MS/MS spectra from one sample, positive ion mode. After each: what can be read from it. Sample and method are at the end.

{"Spectrum": "F1", "SelectedIonMz": 360.1288, "peak_list": [[85.0308, 2], [91.0535, 2], [107.0481, 10, "C7H7O+"], [108.0522, 2], [127.0394, 4], [135.0434, 100, "C8H7O2+"], [136.0481, 8], [137.0617, 2], [145.0474, 5], [163.0381, 89, "C9H7O3+"], [164.0411, 4], [181.0479, 37, "C9H9O4+"], [182.0514, 2]]}
Assignment: [M+NH4]+ of C15H18O9; probably Glucocaffeic acid, O=C(O)C=Cc1ccc(OC2OC(CO)C(O)C(O)C2O)c(O)c1 or a near isomer. Class: Organooxygen compounds. Retention time: 1.3 min.
Chance of each structure for C15H18O9 [M+NH4]+: Glucocaffeic acid, O=C(O)C=Cc1ccc(OC2OC(CO)C(O)C(O)C2O)c(O)c1 0.21 | Caffeic acid 3-glucoside, O=C(O)C=Cc1ccc(O)c(OC2OC(CO)C(O)C(O)C2O)c1 0.21 | Caffeic acid hexoside, O=C(C=Cc1ccc(O)c(O)c1)OC1OC(CO)C(O)C(O)C1O 0.11 | something else 0.47

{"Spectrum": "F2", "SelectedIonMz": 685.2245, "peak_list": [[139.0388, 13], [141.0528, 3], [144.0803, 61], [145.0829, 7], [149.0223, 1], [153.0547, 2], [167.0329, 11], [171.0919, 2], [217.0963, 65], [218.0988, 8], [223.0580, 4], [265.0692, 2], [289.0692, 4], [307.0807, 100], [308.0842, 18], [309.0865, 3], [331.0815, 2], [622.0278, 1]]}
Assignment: Low-mass fragments fit 144.0803 C10H10N+, 139.0388 C7H7O3+. Formula: undetermined. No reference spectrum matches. Retention time: 1.6 min.

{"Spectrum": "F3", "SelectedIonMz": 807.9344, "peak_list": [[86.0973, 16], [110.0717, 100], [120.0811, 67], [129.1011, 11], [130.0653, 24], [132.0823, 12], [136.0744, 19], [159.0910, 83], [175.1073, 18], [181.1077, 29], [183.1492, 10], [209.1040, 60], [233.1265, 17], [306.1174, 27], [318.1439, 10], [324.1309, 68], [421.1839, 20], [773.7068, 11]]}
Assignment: Low-mass fragments fit 159.0910 C10H11N2+, 130.0653 C9H8N+, 120.0811 C8H10N+. Formula: undetermined. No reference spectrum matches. Retention time: 3.7 min.

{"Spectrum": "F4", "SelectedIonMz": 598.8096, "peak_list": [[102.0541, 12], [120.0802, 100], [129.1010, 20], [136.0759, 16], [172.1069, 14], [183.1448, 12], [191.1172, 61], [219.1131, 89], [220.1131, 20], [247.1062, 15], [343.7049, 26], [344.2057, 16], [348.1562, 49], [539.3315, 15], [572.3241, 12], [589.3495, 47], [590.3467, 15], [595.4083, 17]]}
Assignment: Low-mass fragments fit 172.1069 C7H14N3O2+, 136.0759 C8H10NO+, 120.0802 C8H10N+, 102.0541 C4H8NO2+. Formula: undetermined. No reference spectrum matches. Retention time: 3.7 min.

{"Spectrum": "F5", "SelectedIonMz": 462.2878, "peak_list": [[81.0737, 5], [104.0531, 34, "C4H10NS+"], [123.1119, 5], [125.0969, 15], [127.0757, 27, "C7H11O2+"], [133.0315, 71, "C5H9O2S+"], [135.0270, 5, "C8H7S+"], [145.0851, 17, "C7H13O3+"], [150.0580, 100, "C5H12NO2S+"], [151.0619, 6], [152.0510, 5], [165.0936, 5, "C7H17O2S+"], [249.1840, 7, "C16H25O2+"], [267.1953, 5, "C16H27O3+"], [277.2160, 5, "C18H29O2+"]]}
Assignment: Ion formula probably C23H44NO6S+. Retention time: 3.9 min.

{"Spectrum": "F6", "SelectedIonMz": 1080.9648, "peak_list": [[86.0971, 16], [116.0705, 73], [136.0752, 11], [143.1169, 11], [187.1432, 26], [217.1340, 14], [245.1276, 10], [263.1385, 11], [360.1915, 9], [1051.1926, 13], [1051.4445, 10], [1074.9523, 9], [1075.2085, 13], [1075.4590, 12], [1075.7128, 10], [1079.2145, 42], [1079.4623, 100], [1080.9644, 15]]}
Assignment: Low-mass fragments fit 116.0705 C5H10NO2+, 86.0971 C5H12N+. Formula: undetermined. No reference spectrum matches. Retention time: 4.4 min.

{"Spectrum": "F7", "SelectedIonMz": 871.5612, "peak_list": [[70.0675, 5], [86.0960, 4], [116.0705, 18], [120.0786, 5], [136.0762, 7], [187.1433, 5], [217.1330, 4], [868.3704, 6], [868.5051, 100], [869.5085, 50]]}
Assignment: Low-mass fragments fit 136.0762 C8H10NO+, 116.0705 C5H10NO2+. Formula: undetermined. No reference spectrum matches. Retention time: 4.4 min.

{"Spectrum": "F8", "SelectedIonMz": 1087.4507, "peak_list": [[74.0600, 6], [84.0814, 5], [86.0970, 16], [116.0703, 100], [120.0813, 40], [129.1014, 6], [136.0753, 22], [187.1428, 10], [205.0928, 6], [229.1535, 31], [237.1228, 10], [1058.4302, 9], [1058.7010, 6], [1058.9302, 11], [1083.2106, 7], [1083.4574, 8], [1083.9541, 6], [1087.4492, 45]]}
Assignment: Low-mass fragments fit 120.0813 C8H10N+, 116.0703 C5H10NO2+, 86.0970 C5H12N+, 84.0814 C5H10N+, 74.0600 C3H8NO+. Formula: undetermined. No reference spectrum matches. Retention time: 4.8 min.

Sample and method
Source: Solanum tuberosum
Acquired on: maXis
Preparation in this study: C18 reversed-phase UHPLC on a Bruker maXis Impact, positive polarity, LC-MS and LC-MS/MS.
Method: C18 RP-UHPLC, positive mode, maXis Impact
Dataset: Food potato 2018
